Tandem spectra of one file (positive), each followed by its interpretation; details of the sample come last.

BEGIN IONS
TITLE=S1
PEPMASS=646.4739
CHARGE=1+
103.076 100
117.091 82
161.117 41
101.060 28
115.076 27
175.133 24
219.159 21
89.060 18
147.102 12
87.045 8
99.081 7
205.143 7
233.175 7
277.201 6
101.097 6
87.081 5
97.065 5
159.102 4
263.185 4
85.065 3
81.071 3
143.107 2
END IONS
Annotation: C31H68NO12+; most likely C31H64O12 as [M+NH4]+. No structure assigned. Confidence 0.83. It comes off at 8.3 min.
Peak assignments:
  m/z 87.045 C4H7O2+
  m/z 87.081 C5H11O+
  m/z 89.060 C4H9O2+
  m/z 97.065 C6H9O+
  m/z 99.081 C6H11O+
  m/z 101.060 C5H9O2+
  m/z 101.097 C6H13O+
  m/z 103.076 C5H11O2+
  m/z 115.076 C6H11O2+
  m/z 117.091 C6H13O2+
  m/z 147.102 C7H15O3+
  m/z 161.117 C8H17O3+
  m/z 175.133 C9H19O3+
  m/z 219.159 C11H23O4+
  m/z 233.175 C12H25O4+
  m/z 277.201 C14H29O5+

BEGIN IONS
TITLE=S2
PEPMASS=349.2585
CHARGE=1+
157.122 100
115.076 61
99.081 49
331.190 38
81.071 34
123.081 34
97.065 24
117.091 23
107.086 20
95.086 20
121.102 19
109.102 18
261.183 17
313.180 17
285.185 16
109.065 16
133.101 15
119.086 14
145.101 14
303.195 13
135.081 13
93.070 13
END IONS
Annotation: Ranked ion formulas (unconfirmed): C18H37O6+ (score 0.68, explains 78%). If right, neutral C18H36O6, [M+H]+. Assuming C18H37O6+: main product ions: 157.122 C9H17O2+, 145.101 C11H13+, 135.081 C9H11O+, 133.101 C10H13+, 119.086 C9H11+, 117.091 C6H13O2+, 115.076 C6H11O2+, 109.102 C8H13+, 109.065 C7H9O+, 107.086 C8H11+, 99.081 C6H11O+, 97.065 C6H9O+, 95.086 C7H11+, 93.070 C7H9+, 81.071 C6H9+. It comes off at 8.3 min.

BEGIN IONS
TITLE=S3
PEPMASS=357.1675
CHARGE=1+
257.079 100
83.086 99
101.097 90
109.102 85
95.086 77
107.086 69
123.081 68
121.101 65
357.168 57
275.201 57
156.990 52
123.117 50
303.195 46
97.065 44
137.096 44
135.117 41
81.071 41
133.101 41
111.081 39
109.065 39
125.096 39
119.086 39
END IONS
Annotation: Tentative composition C19H26NaO5+. This ion alone may not settle the call. Confidence 0.71. It comes off at 8.3 min.
Peak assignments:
  m/z 81.071 C6H9+
  m/z 83.086 C6H11+
  m/z 95.086 C7H11+
  m/z 97.065 C6H9O+
  m/z 101.097 C6H13O+
  m/z 107.086 C8H11+
  m/z 109.065 C7H9O+
  m/z 109.102 C8H13+
  m/z 111.081 C7H11O+
  m/z 119.086 C9H11+
  m/z 123.117 C9H15+
  m/z 125.096 C8H13O+
  m/z 133.101 C10H13+
  m/z 135.117 C10H15+
  m/z 137.096 C9H13O+
  m/z 257.079 C13H14NaO4+
  m/z 357.168 precursor

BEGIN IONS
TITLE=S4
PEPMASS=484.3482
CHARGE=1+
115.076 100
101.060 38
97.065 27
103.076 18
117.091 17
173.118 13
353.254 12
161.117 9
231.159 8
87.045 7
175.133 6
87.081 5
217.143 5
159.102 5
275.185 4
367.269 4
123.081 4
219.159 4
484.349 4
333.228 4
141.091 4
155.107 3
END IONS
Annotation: C23H50NO9+; most likely C23H46O9 as [M+NH4]+. No structure assigned. Confidence 0.72. It comes off at 8.4 min.
Peak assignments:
  m/z 87.045 C4H7O2+
  m/z 87.081 C5H11O+
  m/z 97.065 C6H9O+
  m/z 101.060 C5H9O2+
  m/z 103.076 C5H11O2+
  m/z 115.076 C6H11O2+
  m/z 117.091 C6H13O2+
  m/z 159.102 C8H15O3+
  m/z 161.117 C8H17O3+
  m/z 173.118 C9H17O3+
  m/z 175.133 C9H19O3+
  m/z 231.159 C12H23O4+
  m/z 353.254 C17H37O7+
  m/z 484.349 precursor

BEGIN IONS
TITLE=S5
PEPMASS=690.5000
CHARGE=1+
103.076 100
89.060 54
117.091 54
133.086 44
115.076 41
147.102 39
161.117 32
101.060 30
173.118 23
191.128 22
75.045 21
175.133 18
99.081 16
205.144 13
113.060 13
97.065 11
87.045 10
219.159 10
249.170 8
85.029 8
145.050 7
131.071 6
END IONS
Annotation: C33H72NO13+; most likely C33H68O13 as [M+NH4]+. No structure assigned. Confidence 0.75. It comes off at 8.4 min.
Peak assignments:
  m/z 75.045 C3H7O2+
  m/z 85.029 C4H5O2+
  m/z 87.045 C4H7O2+
  m/z 89.060 C4H9O2+
  m/z 97.065 C6H9O+
  m/z 99.081 C6H11O+
  m/z 101.060 C5H9O2+
  m/z 103.076 C5H11O2+
  m/z 113.060 C6H9O2+
  m/z 115.076 C6H11O2+
  m/z 117.091 C6H13O2+
  m/z 131.071 C6H11O3+
  m/z 133.086 C6H13O3+
  m/z 145.050 C6H9O4+
  m/z 147.102 C7H15O3+
  m/z 161.117 C8H17O3+
  m/z 173.118 C9H17O3+
  m/z 175.133 C9H19O3+
  m/z 191.128 C9H19O4+
  m/z 205.144 C10H21O4+
  m/z 219.159 C11H23O4+
  m/z 249.170 C12H25O5+

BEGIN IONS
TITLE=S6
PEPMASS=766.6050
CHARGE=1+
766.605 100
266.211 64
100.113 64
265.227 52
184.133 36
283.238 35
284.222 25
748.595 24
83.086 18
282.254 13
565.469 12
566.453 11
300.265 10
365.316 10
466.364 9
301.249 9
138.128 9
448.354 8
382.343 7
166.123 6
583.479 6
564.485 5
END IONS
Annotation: Fragments with one fitting formula: 166.123 C10H16NO+, 138.128 C9H16N+, 100.113 C6H14N+, 83.086 C6H11+. It comes off at 8.4 min.

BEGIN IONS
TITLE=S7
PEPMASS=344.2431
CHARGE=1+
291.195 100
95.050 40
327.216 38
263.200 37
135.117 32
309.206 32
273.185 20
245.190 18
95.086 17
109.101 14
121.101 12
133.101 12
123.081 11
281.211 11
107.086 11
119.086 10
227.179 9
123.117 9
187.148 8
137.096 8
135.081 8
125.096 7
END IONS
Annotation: C18H34NO5+; most likely C18H30O5 as [M+NH4]+. No structure assigned. Confidence 0.96. It comes off at 8.5 min.
Peak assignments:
  m/z 95.050 C6H7O+
  m/z 95.086 C7H11+
  m/z 107.086 C8H11+
  m/z 109.101 C8H13+
  m/z 119.086 C9H11+
  m/z 123.117 C9H15+
  m/z 125.096 C8H13O+
  m/z 133.101 C10H13+
  m/z 135.081 C9H11O+
  m/z 135.117 C10H15+
  m/z 137.096 C9H13O+
  m/z 187.148 C14H19+
  m/z 227.179 C17H23+
  m/z 245.190 C17H25O+
  m/z 263.200 C17H27O2+

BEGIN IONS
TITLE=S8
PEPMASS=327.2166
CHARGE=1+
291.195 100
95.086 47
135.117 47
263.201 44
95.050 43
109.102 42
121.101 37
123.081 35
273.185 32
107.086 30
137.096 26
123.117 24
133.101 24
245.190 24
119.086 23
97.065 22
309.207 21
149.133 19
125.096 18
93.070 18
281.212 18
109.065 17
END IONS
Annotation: C18H31O5+; most likely C18H30O5 as [M+H]+. No structure assigned. Confidence 0.78. It comes off at 8.5 min.
Peak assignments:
  m/z 93.070 C7H9+
  m/z 95.050 C6H7O+
  m/z 95.086 C7H11+
  m/z 97.065 C6H9O+
  m/z 107.086 C8H11+
  m/z 109.065 C7H9O+
  m/z 109.102 C8H13+
  m/z 119.086 C9H11+
  m/z 123.117 C9H15+
  m/z 125.096 C8H13O+
  m/z 133.101 C10H13+
  m/z 135.117 C10H15+
  m/z 137.096 C9H13O+
  m/z 149.133 C11H17+
  m/z 245.190 C17H25O+
  m/z 263.201 C17H27O2+
  m/z 273.185 C18H25O2+
  m/z 281.212 C17H29O3+
  m/z 309.207 C18H29O4+

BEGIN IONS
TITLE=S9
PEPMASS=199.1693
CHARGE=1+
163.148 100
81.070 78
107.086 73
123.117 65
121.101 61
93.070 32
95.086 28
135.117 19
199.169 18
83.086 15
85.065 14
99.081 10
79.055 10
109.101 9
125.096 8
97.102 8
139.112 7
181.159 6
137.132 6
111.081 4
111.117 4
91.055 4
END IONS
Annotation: C12H23O2+; most likely C12H22O2 as [M+H]+. No structure assigned. Confidence 0.83. It comes off at 8.5 min.
Peak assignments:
  m/z 79.055 C6H7+
  m/z 81.070 C6H9+
  m/z 83.086 C6H11+
  m/z 85.065 C5H9O+
  m/z 93.070 C7H9+
  m/z 95.086 C7H11+
  m/z 97.102 C7H13+
  m/z 99.081 C6H11O+
  m/z 107.086 C8H11+
  m/z 109.101 C8H13+
  m/z 111.081 C7H11O+
  m/z 123.117 C9H15+
  m/z 125.096 C8H13O+
  m/z 135.117 C10H15+
  m/z 137.132 C10H17+
  m/z 139.112 C9H15O+
  m/z 163.148 C12H19+
  m/z 181.159 C12H21O+
  m/z 199.169 precursor

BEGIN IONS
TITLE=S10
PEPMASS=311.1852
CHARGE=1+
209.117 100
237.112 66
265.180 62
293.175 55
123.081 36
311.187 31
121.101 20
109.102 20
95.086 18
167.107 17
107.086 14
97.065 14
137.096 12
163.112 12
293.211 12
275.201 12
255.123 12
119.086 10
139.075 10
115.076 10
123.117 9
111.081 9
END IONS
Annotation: C17H27O5+; most likely C17H26O5 as [M+H]+. No structure assigned. Confidence 0.85. It comes off at 8.5 min.
Peak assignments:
  m/z 95.086 C7H11+
  m/z 97.065 C6H9O+
  m/z 107.086 C8H11+
  m/z 109.102 C8H13+
  m/z 111.081 C7H11O+
  m/z 115.076 C6H11O2+
  m/z 119.086 C9H11+
  m/z 123.117 C9H15+
  m/z 137.096 C9H13O+
  m/z 139.075 C8H11O2+
  m/z 163.112 C11H15O+
  m/z 167.107 C10H15O2+
  m/z 209.117 C12H17O3+
  m/z 237.112 C13H17O4+
  m/z 265.180 C16H25O3+
  m/z 293.175 C17H25O4+
  m/z 311.187 precursor

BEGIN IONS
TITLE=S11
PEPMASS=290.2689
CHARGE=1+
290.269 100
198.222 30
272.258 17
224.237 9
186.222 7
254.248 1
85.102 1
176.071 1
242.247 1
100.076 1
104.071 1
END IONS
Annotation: Tentatively 2-(dodecylamino)-2-(hydroxymethyl)propane-1,3-diol, CCCCCCCCCCCCNC(CO)(CO)CO or a related isomer (C16H35NO3, [M+H]+). Confidence 0.66. It comes off at 8.6 min.
Candidates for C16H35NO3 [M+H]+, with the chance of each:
  2-(dodecylamino)-2-(hydroxymethyl)propane-1,3-diol, CCCCCCCCCCCCNC(CO)(CO)CO (0.66)
  other (0.34)
Peak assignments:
  m/z 186.222 C12H28N+
  m/z 198.222 C13H28N+
  m/z 224.237 C15H30N+
  m/z 290.269 precursor

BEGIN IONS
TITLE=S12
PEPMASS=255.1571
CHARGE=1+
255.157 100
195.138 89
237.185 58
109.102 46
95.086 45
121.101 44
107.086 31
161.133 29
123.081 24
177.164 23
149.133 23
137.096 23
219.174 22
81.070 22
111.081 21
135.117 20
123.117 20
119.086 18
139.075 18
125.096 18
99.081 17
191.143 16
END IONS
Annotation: Tentative composition C12H24NaO4+. A better scan would help confirm this. Confidence 0.76. It comes off at 8.6 min.
Peak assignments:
  m/z 81.070 C6H9+
  m/z 95.086 C7H11+
  m/z 99.081 C6H11O+
  m/z 107.086 C8H11+
  m/z 109.102 C8H13+
  m/z 111.081 C7H11O+
  m/z 119.086 C9H11+
  m/z 123.117 C9H15+
  m/z 125.096 C8H13O+
  m/z 135.117 C10H15+
  m/z 137.096 C9H13O+
  m/z 139.075 C8H11O2+
  m/z 149.133 C11H17+
  m/z 161.133 C12H17+
  m/z 195.138 C12H19O2+
  m/z 255.157 precursor

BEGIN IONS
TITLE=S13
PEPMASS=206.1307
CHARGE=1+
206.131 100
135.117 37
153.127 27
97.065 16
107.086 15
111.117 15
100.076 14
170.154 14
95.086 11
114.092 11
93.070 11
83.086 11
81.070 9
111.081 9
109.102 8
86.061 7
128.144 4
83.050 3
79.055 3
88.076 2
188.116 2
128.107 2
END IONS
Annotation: Tentative composition C10H21ClNO+. Confidence 0.80. It comes off at 8.6 min.
Peak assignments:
  m/z 79.055 C6H7+
  m/z 81.070 C6H9+
  m/z 83.050 C5H7O+
  m/z 83.086 C6H11+
  m/z 86.061 C4H8NO+
  m/z 88.076 C4H10NO+
  m/z 93.070 C7H9+
  m/z 95.086 C7H11+
  m/z 97.065 C6H9O+
  m/z 100.076 C5H10NO+
  m/z 107.086 C8H11+
  m/z 109.102 C8H13+
  m/z 111.081 C7H11O+
  m/z 111.117 C8H15+
  m/z 114.092 C6H12NO+
  m/z 128.107 C7H14NO+
  m/z 128.144 C8H18N+
  m/z 170.154 C10H20NO+
  m/z 206.131 precursor

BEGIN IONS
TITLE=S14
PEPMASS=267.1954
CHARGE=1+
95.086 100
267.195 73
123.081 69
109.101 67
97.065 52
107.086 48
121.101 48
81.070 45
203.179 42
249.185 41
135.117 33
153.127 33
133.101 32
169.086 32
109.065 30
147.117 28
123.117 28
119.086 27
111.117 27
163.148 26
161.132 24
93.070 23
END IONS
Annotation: Tentative composition C16H27O3+. This spectrum alone may not be enough to confirm it. Confidence 0.73. It comes off at 8.6 min.
Peak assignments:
  m/z 81.070 C6H9+
  m/z 93.070 C7H9+
  m/z 95.086 C7H11+
  m/z 97.065 C6H9O+
  m/z 107.086 C8H11+
  m/z 109.065 C7H9O+
  m/z 109.101 C8H13+
  m/z 111.117 C8H15+
  m/z 119.086 C9H11+
  m/z 123.117 C9H15+
  m/z 133.101 C10H13+
  m/z 135.117 C10H15+
  m/z 147.117 C11H15+
  m/z 153.127 C10H17O+
  m/z 161.132 C12H17+
  m/z 163.148 C12H19+
  m/z 169.086 C9H13O3+
  m/z 203.179 C15H23+
  m/z 249.185 C16H25O2+
  m/z 267.195 precursor

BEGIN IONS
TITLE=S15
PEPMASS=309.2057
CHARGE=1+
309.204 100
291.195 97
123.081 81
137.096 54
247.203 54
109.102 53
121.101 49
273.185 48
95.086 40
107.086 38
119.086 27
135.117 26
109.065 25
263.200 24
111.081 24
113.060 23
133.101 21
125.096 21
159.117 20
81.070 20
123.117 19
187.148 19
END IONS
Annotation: Mass differences fit H2O to 291.195, 2 H2O to 273.185, CH2O2 to 263.200. Fragments with one fitting formula: 159.117 C12H15+, 137.096 C9H13O+, 135.117 C10H15+, 133.101 C10H13+, 125.096 C8H13O+, 123.117 C9H15+, 119.086 C9H11+, 113.060 C6H9O2+, 111.081 C7H11O+, 109.102 C8H13+, 109.065 C7H9O+, 107.086 C8H11+, 95.086 C7H11+, 81.070 C6H9+. It comes off at 8.7 min.

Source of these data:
Organism listed for the study: Bacillariophyta
Acquired on: Q Exactive
Preparation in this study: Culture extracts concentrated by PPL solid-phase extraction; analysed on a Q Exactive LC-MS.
Extract: PPL solid-phase extraction
Data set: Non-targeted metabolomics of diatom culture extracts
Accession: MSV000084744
